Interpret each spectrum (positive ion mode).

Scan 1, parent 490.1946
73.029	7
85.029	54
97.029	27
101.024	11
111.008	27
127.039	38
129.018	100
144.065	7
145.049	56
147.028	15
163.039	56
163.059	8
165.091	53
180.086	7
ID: Low-mass fragments fit 147.028 C5H7O5+, 145.049 C6H9O4+, 144.065 C6H10NO3+, 129.018 C5H5O4+, 127.039 C6H7O3+, 111.008 C5H3O3+, 101.024 C4H5O3+, 97.029 C5H5O2+, 85.029 C4H5O2+. Elutes at 297 s.

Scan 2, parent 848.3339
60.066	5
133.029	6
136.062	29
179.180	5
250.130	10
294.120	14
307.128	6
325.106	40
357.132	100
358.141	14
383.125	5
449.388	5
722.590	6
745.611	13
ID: Ion formula probably C41H54NO18+. This scan alone may not settle the call. Elutes at 293 s.

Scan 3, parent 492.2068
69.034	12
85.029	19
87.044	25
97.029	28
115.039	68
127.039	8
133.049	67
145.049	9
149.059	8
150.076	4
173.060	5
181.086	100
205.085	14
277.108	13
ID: [M+NH4]+ of C21H30O12; a weak lead is C=CCc1cc(OC)c(O)c(OC2OC(COC3OCC(O)(CO)C3O)C(O)C(O)C2O)c1 or something close to it. Confidence 0.52. Elutes at 291 s.
Peak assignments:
205.085: C12H13O3+
181.086: C10H13O3+
173.060: C11H9O2+
150.076: C5H12NO4+
149.059: C9H9O2+
145.049: C6H9O4+
133.049: C5H9O4+
127.039: C6H7O3+
115.039: C5H7O3+
97.029: C5H5O2+
87.044: C4H7O2+
85.029: C4H5O2+
69.034: C4H5O+

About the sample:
Organism or sample type: Plectranthus barbatus
Instrument: Orbitrap Fusion
Material: stem
Setting: botanical garden, adult live plants
Data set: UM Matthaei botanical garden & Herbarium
